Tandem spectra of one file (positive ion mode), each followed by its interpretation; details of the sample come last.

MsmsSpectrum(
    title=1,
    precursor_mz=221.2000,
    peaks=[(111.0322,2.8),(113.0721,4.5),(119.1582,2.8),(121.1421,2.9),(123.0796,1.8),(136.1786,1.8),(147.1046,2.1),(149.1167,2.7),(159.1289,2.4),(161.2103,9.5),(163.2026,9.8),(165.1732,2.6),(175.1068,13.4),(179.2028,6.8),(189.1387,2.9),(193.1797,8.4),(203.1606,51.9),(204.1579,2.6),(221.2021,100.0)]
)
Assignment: No confident formula. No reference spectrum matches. RT = 195 s

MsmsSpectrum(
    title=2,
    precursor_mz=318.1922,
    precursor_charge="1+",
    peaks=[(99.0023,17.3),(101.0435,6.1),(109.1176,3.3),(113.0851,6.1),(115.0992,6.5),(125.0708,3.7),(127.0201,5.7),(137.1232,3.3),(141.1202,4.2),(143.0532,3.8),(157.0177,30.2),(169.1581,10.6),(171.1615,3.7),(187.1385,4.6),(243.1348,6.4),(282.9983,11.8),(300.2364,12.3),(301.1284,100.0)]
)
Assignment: The ion is C15H28NO6+. This scan alone may not settle the call. Much of the strong signal is not assigned to this ion. RT = 333 s

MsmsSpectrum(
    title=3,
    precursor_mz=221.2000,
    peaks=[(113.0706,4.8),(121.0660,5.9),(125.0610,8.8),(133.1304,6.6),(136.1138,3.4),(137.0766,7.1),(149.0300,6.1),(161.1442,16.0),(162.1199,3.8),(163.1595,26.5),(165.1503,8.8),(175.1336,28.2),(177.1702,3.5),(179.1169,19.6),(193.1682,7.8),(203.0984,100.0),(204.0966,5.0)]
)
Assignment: No confident formula. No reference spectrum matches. RT = 379 s

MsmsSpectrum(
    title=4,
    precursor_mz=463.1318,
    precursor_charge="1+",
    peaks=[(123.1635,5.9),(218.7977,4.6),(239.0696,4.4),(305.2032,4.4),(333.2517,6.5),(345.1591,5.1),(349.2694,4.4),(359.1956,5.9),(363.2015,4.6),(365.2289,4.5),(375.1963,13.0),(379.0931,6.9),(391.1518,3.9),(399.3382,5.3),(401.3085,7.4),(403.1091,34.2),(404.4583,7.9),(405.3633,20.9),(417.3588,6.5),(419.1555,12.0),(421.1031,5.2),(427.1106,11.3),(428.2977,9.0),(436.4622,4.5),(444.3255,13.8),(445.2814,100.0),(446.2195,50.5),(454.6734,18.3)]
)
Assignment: Precursor loses 2 H2O to 427.1106, C2H4O2 to 403.1091. No confident formula. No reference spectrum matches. RT = 440 s

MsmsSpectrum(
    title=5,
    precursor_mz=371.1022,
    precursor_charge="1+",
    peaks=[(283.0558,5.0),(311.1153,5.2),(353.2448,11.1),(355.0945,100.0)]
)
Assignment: Likely siloxane background ion. This scan alone may not settle the call. RT = 565 s

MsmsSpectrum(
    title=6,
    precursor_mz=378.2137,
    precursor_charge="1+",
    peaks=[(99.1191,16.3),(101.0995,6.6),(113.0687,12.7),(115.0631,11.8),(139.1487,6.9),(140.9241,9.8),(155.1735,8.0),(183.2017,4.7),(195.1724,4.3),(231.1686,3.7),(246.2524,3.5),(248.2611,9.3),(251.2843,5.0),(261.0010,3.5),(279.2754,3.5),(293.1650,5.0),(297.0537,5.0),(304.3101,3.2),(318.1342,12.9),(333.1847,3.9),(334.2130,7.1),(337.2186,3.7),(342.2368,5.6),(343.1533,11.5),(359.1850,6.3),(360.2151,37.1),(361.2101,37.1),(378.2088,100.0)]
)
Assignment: Precursor loses HCl to 342.2368. Fragments with one fitting formula: 139.1487 C10H19+. No confident formula. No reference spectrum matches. RT = 761 s

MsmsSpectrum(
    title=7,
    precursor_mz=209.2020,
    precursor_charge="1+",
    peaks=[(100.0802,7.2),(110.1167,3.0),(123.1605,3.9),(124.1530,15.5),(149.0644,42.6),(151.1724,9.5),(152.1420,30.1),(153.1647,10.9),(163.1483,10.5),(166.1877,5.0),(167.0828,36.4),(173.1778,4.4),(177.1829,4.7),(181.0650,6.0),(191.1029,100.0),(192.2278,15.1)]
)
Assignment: Fragments with one fitting formula: 163.1483 C12H19+, 153.1647 C11H21+. No confident formula. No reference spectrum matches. RT = 810 s

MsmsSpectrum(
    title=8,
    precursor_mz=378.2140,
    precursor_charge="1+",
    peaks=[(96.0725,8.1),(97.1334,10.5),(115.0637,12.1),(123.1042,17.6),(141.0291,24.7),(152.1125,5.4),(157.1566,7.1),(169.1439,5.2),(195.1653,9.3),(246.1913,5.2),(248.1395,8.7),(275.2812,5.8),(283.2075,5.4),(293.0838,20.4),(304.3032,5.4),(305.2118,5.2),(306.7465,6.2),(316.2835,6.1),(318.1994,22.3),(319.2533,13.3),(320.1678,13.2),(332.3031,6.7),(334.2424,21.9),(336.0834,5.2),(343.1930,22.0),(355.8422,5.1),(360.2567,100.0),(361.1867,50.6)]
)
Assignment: Precursor loses NH3 to 361.1867. Fragments with one fitting formula: 141.0291 C5H5N2O3+. No confident formula. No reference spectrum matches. RT = 895 s

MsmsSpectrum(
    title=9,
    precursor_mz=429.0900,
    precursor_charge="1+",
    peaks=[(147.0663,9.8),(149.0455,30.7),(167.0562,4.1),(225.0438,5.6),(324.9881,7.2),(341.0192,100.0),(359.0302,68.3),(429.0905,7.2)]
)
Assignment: Likely siloxane background ion. RT = 900 s

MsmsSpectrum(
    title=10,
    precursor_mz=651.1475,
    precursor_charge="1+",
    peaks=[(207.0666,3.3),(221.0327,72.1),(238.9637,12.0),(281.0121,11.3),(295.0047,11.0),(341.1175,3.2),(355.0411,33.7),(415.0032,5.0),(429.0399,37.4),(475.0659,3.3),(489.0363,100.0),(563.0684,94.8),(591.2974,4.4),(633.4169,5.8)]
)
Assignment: Likely siloxane background ion. This scan alone may not settle the call. RT = 1034 s

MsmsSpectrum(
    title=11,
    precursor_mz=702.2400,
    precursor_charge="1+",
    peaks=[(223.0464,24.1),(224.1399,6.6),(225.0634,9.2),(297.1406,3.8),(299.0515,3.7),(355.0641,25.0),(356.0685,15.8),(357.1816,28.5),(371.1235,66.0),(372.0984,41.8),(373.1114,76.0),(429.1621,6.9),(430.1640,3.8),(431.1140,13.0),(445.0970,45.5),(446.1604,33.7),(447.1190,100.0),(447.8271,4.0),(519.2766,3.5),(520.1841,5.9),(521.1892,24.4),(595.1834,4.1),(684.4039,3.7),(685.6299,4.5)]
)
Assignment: Likely siloxane background ion. This scan alone may not settle the call. RT = 1083 s

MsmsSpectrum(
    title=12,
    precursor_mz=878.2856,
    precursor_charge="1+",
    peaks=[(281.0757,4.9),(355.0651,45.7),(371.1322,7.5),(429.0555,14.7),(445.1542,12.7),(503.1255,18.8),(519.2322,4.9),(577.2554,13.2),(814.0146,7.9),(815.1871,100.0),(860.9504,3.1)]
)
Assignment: Likely siloxane background ion. This scan alone may not settle the call. RT = 1177 s

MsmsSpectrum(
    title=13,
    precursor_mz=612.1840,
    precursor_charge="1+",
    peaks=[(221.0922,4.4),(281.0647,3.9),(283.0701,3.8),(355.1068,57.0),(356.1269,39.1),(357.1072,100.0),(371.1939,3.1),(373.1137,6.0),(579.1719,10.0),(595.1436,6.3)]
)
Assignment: Likely siloxane background ion. This scan alone may not settle the call. RT = 1213 s

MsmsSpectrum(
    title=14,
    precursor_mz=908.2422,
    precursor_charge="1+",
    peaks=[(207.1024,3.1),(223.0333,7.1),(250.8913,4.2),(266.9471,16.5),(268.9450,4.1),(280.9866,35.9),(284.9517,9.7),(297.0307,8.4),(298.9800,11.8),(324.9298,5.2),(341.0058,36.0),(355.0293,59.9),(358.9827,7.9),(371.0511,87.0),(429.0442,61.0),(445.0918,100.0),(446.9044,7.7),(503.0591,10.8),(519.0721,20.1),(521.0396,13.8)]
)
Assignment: Likely siloxane background ion. This scan alone may not settle the call. RT = 1245 s

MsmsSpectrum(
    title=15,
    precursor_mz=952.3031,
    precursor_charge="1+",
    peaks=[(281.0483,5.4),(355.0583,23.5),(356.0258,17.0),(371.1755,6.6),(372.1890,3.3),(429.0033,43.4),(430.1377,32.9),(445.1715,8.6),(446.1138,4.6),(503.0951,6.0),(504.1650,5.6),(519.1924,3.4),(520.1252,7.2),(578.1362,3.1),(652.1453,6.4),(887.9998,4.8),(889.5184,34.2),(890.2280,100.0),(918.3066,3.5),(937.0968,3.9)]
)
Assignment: Likely siloxane background ion. This scan alone may not settle the call. RT = 1259 s

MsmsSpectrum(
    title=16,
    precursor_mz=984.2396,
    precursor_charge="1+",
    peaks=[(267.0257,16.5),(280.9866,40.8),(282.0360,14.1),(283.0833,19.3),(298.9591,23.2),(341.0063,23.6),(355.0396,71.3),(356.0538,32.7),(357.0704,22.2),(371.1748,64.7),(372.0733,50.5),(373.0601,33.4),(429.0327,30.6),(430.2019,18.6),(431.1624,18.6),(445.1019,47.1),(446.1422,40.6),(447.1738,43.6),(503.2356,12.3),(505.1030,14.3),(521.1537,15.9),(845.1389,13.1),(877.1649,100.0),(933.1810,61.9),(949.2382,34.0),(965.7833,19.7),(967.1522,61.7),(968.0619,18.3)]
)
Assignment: Likely siloxane background ion. This scan alone may not settle the call. RT = 1304 s

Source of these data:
Mass spectrometer: LTQ Velos ETD
Method: LC-MS/MS lipidomics, positive mode
Run type: blank
Data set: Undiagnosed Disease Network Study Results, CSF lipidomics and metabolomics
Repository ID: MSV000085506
